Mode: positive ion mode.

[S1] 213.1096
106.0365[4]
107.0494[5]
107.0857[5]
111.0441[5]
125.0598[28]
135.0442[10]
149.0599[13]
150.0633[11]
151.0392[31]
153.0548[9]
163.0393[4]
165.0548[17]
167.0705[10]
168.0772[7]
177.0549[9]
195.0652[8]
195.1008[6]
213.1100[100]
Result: Tentative composition C9H18NaO4+. The call may need more than this one scan. Retention time: 66 s.

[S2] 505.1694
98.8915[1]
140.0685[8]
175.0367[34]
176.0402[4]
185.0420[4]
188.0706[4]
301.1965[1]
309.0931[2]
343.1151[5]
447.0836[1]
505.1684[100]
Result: Likely formula C23H30O11 ([M+Na]+, ion C23H30NaO11+). Confidence 0.87. Retention time: 67 s.
Peak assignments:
  175.0367 C8H8NaO3+
  185.0420 C6H10NaO5+
  309.0931 C13H18NaO7+ (C10H12O4 lost)
  343.1151 C17H20NaO6+ (C6H10O5 lost)
  505.1684 C23H30NaO11+ precursor
Chance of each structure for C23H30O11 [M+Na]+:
  COc1cc(C(CO)C(O)c2ccc(OC3OC(CO)C(O)C(O)C3O)c(OC)c2)ccc1O (0.15)
  other (0.85)

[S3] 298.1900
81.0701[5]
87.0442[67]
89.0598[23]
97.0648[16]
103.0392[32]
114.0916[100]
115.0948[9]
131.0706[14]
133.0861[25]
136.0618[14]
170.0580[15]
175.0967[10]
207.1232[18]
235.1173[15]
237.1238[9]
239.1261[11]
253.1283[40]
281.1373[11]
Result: Small ions: 89.0598 C4H9O2+, 87.0442 C4H7O2+, 81.0701 C6H9+. No formula scored well. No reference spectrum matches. Retention time: 68 s.

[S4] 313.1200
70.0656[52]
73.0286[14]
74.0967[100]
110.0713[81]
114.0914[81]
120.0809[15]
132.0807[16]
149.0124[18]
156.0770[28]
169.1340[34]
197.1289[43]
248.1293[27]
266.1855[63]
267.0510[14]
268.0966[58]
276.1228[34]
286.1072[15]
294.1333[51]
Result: Small ions: 132.0807 C9H10N+, 120.0809 C8H10N+, 74.0967 C4H12N+, 73.0286 C3H5O2+, 70.0656 C4H8N+. No formula scored well. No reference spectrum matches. Retention time: 68 s.

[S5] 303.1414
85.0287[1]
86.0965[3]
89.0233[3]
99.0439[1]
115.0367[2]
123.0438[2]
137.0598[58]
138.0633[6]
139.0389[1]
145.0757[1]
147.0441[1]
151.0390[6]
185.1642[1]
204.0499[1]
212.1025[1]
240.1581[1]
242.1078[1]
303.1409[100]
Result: Tentative composition C12H24NaO7+. Confidence 0.57. Retention time: 68 s.
Peak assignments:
  89.0233 C3H5O3+
  137.0598 C8H9O2+ (C4H15NaO5 lost)
  151.0390 C8H7O3+ (C4H17NaO4 lost)
  303.1409 C12H24NaO7+ precursor

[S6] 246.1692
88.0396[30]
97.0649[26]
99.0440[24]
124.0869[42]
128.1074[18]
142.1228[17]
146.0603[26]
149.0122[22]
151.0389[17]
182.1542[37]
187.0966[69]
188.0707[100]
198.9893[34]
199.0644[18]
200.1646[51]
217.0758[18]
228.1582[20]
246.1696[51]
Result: Tentative composition C12H24NO4+. Confidence 0.59. Retention time: 69 s.
Peak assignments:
  88.0396 C3H6NO2+ (C9H18O2 lost)
  97.0649 C6H9O+ (C6H15NO3 lost)
  99.0440 C5H7O2+ (C7H17NO2 lost)
  128.1074 C7H14NO+ (C5H10O3 lost)
  142.1228 C8H16NO+ (C4H8O3 lost)
  182.1542 C11H20NO+ (CH2O2 + H2O lost)
  187.0966 C9H15O4+ (C3H9N lost)
  200.1646 C11H22NO2+ (CH2O2 lost)
  228.1582 C12H22NO3+ (H2O lost)
  246.1696 C12H24NO4+ precursor

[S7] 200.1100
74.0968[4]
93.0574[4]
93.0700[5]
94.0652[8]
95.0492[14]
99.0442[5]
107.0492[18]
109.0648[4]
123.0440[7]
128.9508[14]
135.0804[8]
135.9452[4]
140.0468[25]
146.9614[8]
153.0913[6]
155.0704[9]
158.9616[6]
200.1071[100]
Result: Likely formula C13H13NO ([M+H]+, ion C13H14NO+). Retention time: 69 s.

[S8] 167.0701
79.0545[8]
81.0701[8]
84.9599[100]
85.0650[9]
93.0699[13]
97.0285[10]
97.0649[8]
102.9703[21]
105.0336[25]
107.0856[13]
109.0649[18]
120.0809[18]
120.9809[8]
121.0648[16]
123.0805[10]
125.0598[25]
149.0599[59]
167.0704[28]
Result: Neutral losses: H2O to 149.0599, C2H2O to 125.0598, CH2O2 to 121.0648, C2H2O3 to 93.0699. Small ions: 107.0856 C8H11+, 93.0699 C7H9+, 81.0701 C6H9+, 79.0545 C6H7+. No formula scored well. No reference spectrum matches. Retention time: 69 s.

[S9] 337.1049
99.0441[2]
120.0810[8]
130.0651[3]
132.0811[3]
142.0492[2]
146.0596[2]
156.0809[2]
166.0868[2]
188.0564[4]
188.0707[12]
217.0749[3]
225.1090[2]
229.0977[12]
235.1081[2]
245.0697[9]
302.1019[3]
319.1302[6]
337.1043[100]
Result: Small ions: 156.0809 C11H10N+, 132.0811 C9H10N+, 130.0651 C9H8N+, 120.0810 C8H10N+. No formula scored well. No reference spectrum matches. Retention time: 71 s.

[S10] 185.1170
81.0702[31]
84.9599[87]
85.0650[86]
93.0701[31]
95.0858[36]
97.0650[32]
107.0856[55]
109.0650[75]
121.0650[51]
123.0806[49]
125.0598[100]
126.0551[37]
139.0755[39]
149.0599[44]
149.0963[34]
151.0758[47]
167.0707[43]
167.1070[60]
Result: Likely formula C10H16O3 ([M+H]+, ion C10H17O3+). Confidence 0.82. Retention time: 71 s.
Peak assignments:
  81.0702 C6H9+ (C4H8O3 lost)
  85.0650 C5H9O+ (C5H8O2 lost)
  93.0701 C7H9+ (C3H8O3 lost)
  95.0858 C7H11+ (C3H6O3 lost)
  97.0650 C6H9O+ (C4H8O2 lost)
  107.0856 C8H11+ (C2H6O3 lost)
  109.0650 C7H9O+ (C3H8O2 lost)
  121.0650 C8H9O+ (C2H8O2 lost)
  123.0806 C8H11O+ (C2H6O2 lost)
  125.0598 C7H9O2+ (C3H8O lost)
  139.0755 C8H11O2+ (C2H6O lost)
  149.0963 C10H13O+ (2 H2O lost)
  151.0758 C9H11O2+ (CH6O lost)
  167.1070 C10H15O2+ (H2O lost)

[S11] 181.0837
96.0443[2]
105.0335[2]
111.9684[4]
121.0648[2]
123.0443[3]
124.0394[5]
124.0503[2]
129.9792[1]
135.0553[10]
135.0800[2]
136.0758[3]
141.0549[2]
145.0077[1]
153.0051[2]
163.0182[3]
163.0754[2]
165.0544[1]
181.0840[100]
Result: Tentative composition C8H14NaO3+. A better scan would help confirm this. Retention time: 72 s.

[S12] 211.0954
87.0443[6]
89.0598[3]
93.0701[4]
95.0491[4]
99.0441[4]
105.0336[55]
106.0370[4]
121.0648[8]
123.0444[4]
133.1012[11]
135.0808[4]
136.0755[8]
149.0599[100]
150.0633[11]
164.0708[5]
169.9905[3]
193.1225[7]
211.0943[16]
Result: Tentatively 2-(2-Hydroxyethoxy)ethyl benzoate, O=C(OCCOCCO)c1ccccc1 or a related isomer (C11H14O4, [M+H]+). Class: Benzene and substituted derivatives. Confidence 0.52. Retention time: 72 s.
Peak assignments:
  87.0443 C4H7O2+ (C7H8O2 lost)
  105.0336 C7H5O+ (C4H10O3 lost)
  121.0648 C8H9O+ (C3H6O3 lost)
  133.1012 C10H13+ (CH2O4 lost)
  135.0808 C9H11O+ (C2H4O3 lost)
  149.0599 C9H9O2+ (C2H6O2 lost)
  211.0943 C11H15O4+ precursor
Chance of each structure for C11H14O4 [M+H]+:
  2-(2-Hydroxyethoxy)ethyl benzoate, O=C(OCCOCCO)c1ccccc1 (0.42)
  other (0.58)

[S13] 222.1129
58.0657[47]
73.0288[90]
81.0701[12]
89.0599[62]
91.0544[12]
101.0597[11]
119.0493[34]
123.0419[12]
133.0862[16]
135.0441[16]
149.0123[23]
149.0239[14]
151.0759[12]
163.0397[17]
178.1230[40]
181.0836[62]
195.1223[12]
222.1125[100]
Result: Ion formula C12H16NO3+; adduct and structure open. A better scan would help confirm this. Confidence 0.98. Retention time: 72 s.
Peak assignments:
  58.0657 C3H8N+ (C9H8O3 lost)
  73.0288 C3H5O2+ (C9H11NO lost)
  81.0701 C6H9+ (C6H7NO3 lost)
  91.0544 C7H7+ (C5H9NO3 lost)
  101.0597 C5H9O2+ (C7H7NO lost)
  119.0493 C8H7O+ (C4H9NO2 lost)
  135.0441 C8H7O2+ (C4H9NO lost)
  149.0239 C8H5O3+ (C4H11N lost)
  151.0759 C9H11O2+ (C3H5NO lost)
  163.0397 C9H7O3+ (C3H9N lost)
  178.1230 C11H16NO+ (CO2 lost)
  222.1125 C12H16NO3+ precursor

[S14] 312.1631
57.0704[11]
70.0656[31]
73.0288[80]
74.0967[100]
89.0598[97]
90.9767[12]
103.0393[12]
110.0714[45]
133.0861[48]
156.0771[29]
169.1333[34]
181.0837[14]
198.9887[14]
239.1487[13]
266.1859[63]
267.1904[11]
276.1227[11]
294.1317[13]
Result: Tentative composition C16H26NO3S+. Confidence 0.68. Retention time: 74 s.
Peak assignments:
  57.0704 C4H9+
  70.0656 C4H8N+
  73.0288 C3H5O2+
  74.0967 C4H12N+
  103.0393 C4H7O3+

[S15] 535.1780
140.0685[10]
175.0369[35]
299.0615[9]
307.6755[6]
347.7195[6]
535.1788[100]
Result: Likely formula C24H32O12 ([M+Na]+, ion C24H32NaO12+). A better scan would help confirm this. Confidence 0.83. Retention time: 75 s.
Peak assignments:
  175.0369 C8H8NaO3+
  299.0615 C9H15O11+
  535.1788 C24H32NaO12+ precursor

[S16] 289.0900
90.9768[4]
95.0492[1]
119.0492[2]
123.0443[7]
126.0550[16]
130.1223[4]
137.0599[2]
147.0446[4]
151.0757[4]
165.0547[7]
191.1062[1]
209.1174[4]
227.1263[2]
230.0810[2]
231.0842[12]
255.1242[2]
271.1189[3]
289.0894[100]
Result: No formula scored well. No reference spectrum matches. Retention time: 75 s.

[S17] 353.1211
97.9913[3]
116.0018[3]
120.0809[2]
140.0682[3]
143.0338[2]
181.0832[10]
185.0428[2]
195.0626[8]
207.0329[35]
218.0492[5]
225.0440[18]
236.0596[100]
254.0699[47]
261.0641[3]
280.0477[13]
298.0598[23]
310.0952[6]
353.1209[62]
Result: Tentative composition C15H22NaO8+. A better scan would help confirm this. Much of the strong signal is not assigned to this ion. Retention time: 76 s.

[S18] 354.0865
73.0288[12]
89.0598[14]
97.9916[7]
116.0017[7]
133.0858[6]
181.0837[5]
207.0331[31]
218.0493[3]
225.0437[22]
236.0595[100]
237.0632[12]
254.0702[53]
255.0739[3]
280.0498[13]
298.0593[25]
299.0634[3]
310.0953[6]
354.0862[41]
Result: Neutral losses: C5H7NO3 to 225.0437. Small ions: 89.0598 C4H9O2+, 73.0288 C3H5O2+. No formula scored well. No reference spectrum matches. Retention time: 77 s.

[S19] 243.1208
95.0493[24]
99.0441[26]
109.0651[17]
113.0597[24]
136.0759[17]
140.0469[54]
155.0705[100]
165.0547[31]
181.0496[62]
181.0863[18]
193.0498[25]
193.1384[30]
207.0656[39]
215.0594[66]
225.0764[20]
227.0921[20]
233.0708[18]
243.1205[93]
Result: No formula scored well. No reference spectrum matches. Retention time: 77 s.

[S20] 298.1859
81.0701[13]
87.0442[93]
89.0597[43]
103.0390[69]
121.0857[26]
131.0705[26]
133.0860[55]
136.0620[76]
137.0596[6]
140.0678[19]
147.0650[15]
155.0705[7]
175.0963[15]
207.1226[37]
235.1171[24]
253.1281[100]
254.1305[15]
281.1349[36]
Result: Likely formula C12H24O7 ([M+NH4]+, ion C12H28NO7+). A better scan would help confirm this. Confidence 0.85. Retention time: 78 s.
Peak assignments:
  81.0701 C6H9+
  87.0442 C4H7O2+
  89.0597 C4H9O2+
  103.0390 C4H7O3+ (C8H21NO4 lost)
  121.0857 C5H13O3+ (C7H15NO4 lost)
  131.0705 C6H11O3+ (C6H17NO4 lost)
  133.0860 C6H13O3+ (C6H15NO4 lost)
  137.0596 C8H9O2+ (C4H19NO5 lost)
  147.0650 C6H11O4+ (C6H17NO3 lost)
  155.0705 C8H11O3+ (C4H17NO4 lost)
  207.1226 C9H19O5+ (C3H9NO2 lost)
  235.1171 C10H19O6+ (C2H9NO lost)
  253.1281 C10H21O7+ (C2H7N lost)

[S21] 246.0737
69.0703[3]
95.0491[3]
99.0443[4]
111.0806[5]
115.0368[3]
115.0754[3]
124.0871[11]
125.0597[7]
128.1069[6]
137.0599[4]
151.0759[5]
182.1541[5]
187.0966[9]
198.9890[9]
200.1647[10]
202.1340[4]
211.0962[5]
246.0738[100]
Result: Tentative composition C11H13NNaO4+. A better scan would help confirm this. Confidence 0.84. Retention time: 78 s.
Peak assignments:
  69.0703 C5H9+ (C6H4NNaO4 lost)
  95.0491 C6H7O+ (C5H6NNaO3 lost)
  99.0443 C5H7O2+ (C6H6NNaO2 lost)
  111.0806 C7H11O+ (C4H2NNaO3 lost)
  115.0368 C3H8NaO3+ (C8H5NO lost)
  115.0754 C6H11O2+ (C5H2NNaO2 lost)
  125.0597 C7H9O2+ (C4H4NNaO2 lost)
  137.0599 C8H9O2+ (C3H4NNaO2 lost)
  151.0759 C9H11O2+ (C2H2NNaO2 lost)
  246.0738 C11H13NNaO4+ precursor

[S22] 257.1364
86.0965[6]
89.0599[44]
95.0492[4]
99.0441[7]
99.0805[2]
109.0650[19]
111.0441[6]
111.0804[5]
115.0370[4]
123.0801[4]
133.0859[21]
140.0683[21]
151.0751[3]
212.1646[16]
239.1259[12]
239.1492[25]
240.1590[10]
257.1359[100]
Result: Neutral losses: H2O to 239.1259. Small ions: 89.0599 C4H9O2+, 86.0965 C5H12N+. No formula scored well. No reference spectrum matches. Retention time: 79 s.

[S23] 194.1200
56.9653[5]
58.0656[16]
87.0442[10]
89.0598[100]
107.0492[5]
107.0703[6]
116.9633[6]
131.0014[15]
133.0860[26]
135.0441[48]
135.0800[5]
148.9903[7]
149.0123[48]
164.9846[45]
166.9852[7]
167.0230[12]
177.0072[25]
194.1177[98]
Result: Likely formula C11H15NO2 ([M+H]+, ion C11H16NO2+). Confidence 0.86. Retention time: 79 s.
Peak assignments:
  58.0656 C3H8N+ (C8H8O2 lost)
  87.0442 C4H7O2+ (C7H9N lost)
  107.0492 C7H7O+ (C4H9NO lost)
  135.0441 C8H7O2+ (C3H9N lost)
  135.0800 C9H11O+ (C2H5NO lost)
  194.1177 C11H16NO2+ precursor

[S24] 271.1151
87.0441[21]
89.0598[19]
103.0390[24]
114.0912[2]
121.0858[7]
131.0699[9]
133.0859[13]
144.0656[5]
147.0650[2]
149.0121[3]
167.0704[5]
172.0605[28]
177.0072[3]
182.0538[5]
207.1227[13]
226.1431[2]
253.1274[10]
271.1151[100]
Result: Reads as magnesium adduct ion (MgC13H20O3Na+). Confidence 0.53. Retention time: 79 s.

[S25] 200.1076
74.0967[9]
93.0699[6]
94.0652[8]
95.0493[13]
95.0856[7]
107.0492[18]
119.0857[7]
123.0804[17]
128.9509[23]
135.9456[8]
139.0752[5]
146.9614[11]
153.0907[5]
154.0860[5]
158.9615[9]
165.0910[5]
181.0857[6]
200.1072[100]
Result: Likely formula C13H13NO ([M+H]+, ion C13H14NO+). Retention time: 80 s.

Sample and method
Sample origin: Homo sapiens
MS platform: Q Exactive
Sample: extract: ethanol-water (9:1); time: day 3; method: C18 reverse phase, positive ESI, Q Exactive; material: feces
Repository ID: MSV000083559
